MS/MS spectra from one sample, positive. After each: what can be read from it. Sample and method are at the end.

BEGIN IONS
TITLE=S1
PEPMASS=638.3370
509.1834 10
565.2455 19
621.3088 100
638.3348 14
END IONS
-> Ion formula probably C33H54NO7P2+. Confidence 0.59. Elutes at 295 s.
Possible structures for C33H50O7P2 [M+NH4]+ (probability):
  CC(C)(C)c1ccc(OP2OCC3(CO2)COP(=O)(Oc2ccc(C(C)(C)C)cc2C(C)(C)C)OC3)c(C(C)(C)C)c1 (39%)
  other (61%)
Peak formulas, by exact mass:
  m/z 638.3348 C33H54NO7P2+ (precursor)
  m/z 621.3088 C33H51O7P2+ loss of NH3
  m/z 565.2455 C29H43O7P2+ loss of C4H11N
  m/z 509.1834 C25H35O7P2+

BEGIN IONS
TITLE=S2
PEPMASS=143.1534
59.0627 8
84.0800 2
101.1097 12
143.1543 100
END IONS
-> Ion formula probably C8H19N2+. This spectrum alone may not be enough to confirm it. Elutes at 450 s.

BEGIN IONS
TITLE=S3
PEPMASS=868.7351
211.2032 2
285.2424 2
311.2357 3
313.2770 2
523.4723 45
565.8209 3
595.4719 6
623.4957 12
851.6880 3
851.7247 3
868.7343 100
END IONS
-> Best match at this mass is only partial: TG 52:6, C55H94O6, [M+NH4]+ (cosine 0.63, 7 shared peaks). Elutes at 601 s.

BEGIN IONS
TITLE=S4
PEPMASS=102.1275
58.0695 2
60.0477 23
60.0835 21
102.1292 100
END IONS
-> Ion formula probably C6H16N+. Elutes at 388 s.

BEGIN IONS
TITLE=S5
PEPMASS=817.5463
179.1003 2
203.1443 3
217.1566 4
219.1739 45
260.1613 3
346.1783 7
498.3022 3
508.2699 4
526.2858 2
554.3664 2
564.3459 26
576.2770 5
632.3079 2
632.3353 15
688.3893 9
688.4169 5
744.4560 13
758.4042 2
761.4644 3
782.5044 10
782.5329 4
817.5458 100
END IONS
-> Ion C48H73N4O7+, likely [M+NH4]+ of C48H69N3O7; structure open. Confidence 0.73. Elutes at 321 s.
Possible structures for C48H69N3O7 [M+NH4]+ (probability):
  CC(C)(C)c1cc(Cn2c(=O)n(Cc3cc(C(C)(C)C)c(O)c(C(C)(C)C)c3)c(=O)n(C(O)c3cc(C(C)(C)C)c(O)c(C(C)(C)C)c3)c2=O)cc(C(C)(C)C)c1O (in silico) (12%)
  CC(C)(C)c1cc(Cn2c(=O)n(Cc3cc(C(C)(C)C)c(O)c(C(C)(C)C)c3)c(=O)n(Cc3cc(C(C)(C)C)c(O)c(C(C)(C)CO)c3)c2=O)cc(C(C)(C)C)c1O (in silico) (4%)
  other (84%)
Peak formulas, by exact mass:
  m/z 817.5458 C48H73N4O7+ (precursor)
  m/z 744.4560 C44H62N3O7+ loss of C4H11N
  m/z 688.4169 C40H56N4O6+•
  m/z 632.3353 C36H46N3O7+
  m/z 564.3459 C33H46N3O5+
  m/z 554.3664 C37H48NO3+
  m/z 508.2699 C30H38NO6+
  m/z 498.3022 C33H40NO3+
  m/z 260.1613 C11H22N3O4+
  m/z 219.1739 C15H23O+
  m/z 203.1443 C14H19O+

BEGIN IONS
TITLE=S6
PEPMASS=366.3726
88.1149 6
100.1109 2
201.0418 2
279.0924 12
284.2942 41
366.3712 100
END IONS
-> Tentatively N-cyclohexyloctadecanamide, CCCCCCCCCCCCCCCCCC(=O)NC1CCCCC1 or a related isomer (C24H47NO, [M+H]+). Confidence 0.51. Elutes at 304 s.
Possible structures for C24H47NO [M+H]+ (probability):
  N-cyclohexyloctadecanamide, CCCCCCCCCCCCCCCCCC(=O)NC1CCCCC1 (51%)
  amylamine-C19:1, CCCCCCCCC=CCCCCCCCCC(=O)NCCCCC (5%)
  other (44%)
Peak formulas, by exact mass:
  m/z 366.3712 C24H48NO+ (precursor)
  m/z 284.2942 C18H38NO+ loss of C6H10

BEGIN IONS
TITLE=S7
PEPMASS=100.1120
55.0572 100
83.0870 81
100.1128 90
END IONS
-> Ion formula C6H14N+; adduct and structure open. Elutes at 306 s.

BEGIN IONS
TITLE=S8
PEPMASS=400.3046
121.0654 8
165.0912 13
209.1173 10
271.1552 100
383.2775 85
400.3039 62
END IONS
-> Tentatively Triton X-45(n=4), CC(C)(C)CC(C)(C)c1ccc(OCCOCCOCCOCCO)cc1 or a related isomer (C22H38O5, [M+NH4]+). Confidence 0.52. Elutes at 299 s.
Possible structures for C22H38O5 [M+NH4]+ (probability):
  Triton X-45(n=4), CC(C)(C)CC(C)(C)c1ccc(OCCOCCOCCOCCO)cc1 (40%)
  CCCCCC(C)(C)c1ccc(OCCOCCOCCOCCO)cc1 (3%)
  other (57%)
Peak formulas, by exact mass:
  m/z 400.3039 C22H42NO5+ (precursor)
  m/z 271.1552 C14H23O5+
  m/z 209.1173 C12H17O3+
  m/z 165.0912 C10H13O2+
  m/z 121.0654 C8H9O+

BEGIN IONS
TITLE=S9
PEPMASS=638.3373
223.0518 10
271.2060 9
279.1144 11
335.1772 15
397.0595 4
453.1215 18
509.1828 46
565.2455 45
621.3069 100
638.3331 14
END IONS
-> Ion formula probably C33H54NO7P2+. Elutes at 284 s.

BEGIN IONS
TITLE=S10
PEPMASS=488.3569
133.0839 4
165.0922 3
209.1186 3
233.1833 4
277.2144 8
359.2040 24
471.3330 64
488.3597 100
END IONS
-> Ion formula probably C26H50NO7+. This spectrum alone may not be enough to confirm it. Confidence 0.67. Elutes at 451 s.
Possible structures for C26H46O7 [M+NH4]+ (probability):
  CC(C)(C)CC(C)(C)c1ccc(OCCOCCOCCOCCOCCOCCO)cc1 (44%)
  other (56%)
Peak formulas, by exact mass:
  m/z 488.3597 C26H50NO7+ (precursor)
  m/z 471.3330 C26H47O7+ loss of NH3
  m/z 209.1186 C12H17O3+
  m/z 165.0922 C10H13O2+

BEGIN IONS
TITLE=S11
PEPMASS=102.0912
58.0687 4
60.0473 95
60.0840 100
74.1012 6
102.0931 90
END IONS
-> Ion formula probably C5H12NO+. Elutes at 312 s.

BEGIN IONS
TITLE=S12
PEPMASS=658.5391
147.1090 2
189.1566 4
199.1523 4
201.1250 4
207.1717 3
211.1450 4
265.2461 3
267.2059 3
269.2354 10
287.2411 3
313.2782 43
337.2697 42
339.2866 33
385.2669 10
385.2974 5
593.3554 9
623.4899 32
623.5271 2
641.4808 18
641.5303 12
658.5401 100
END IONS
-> Ion formula C41H72NO5+; adduct and structure open. Elutes at 435 s.

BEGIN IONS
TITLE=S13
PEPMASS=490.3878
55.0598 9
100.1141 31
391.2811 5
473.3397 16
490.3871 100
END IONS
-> Ion formula probably C30H52NO4+. A better scan would help confirm this. Elutes at 434 s.

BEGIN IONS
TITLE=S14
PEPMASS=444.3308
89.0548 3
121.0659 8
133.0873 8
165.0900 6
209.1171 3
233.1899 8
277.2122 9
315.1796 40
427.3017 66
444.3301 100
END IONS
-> Ion formula C24H46NO6+; adduct and structure open. A better scan would help confirm this. Elutes at 317 s.

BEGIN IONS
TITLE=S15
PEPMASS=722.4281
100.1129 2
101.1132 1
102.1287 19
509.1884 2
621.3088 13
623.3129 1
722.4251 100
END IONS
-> Formula candidates: C39H66NO7P2+, score 0.13. By mass alone: 102.1287 C6H16N+, 100.1129 C6H14N+. Elutes at 277 s.

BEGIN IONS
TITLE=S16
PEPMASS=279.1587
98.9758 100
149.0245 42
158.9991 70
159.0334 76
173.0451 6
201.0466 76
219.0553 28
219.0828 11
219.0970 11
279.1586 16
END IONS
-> Likely calcium adduct ion: CaC10H27N2O4+. Confidence 0.73. Elutes at 455 s.

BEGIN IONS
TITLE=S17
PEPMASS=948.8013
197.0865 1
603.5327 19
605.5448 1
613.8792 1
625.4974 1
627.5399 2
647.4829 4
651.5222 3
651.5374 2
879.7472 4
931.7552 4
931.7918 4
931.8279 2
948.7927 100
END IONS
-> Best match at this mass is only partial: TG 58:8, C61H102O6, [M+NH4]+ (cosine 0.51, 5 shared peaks). Elutes at 624 s.

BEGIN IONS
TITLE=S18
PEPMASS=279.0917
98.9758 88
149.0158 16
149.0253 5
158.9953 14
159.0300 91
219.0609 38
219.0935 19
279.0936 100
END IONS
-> Reads as metal adduct ion. Confidence 0.62. Elutes at 647 s.

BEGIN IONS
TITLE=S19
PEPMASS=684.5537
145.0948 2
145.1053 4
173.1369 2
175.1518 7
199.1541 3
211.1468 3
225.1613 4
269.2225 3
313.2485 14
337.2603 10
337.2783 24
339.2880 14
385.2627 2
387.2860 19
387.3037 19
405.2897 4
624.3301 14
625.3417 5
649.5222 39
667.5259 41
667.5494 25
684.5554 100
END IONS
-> Ion formula C43H74NO5+; adduct and structure open. Elutes at 438 s.

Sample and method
Species: Rattus norvegicus
Study design: Rats selectively bred for low (LCR) or high (HCR) running capacity were sampled at rest or after 10 minutes of exercise. Mitochondria isolated from gastrocnemius muscle were profiled by lipidomics-style LC-MS. The design compares exercise versus rest and the two lines.
Sample: method: positive mode; material: isolated skeletal muscle mitochondria (gastrocnemius); treatment: rest (no exercise); strain: high capacity runner (HCR)
Title: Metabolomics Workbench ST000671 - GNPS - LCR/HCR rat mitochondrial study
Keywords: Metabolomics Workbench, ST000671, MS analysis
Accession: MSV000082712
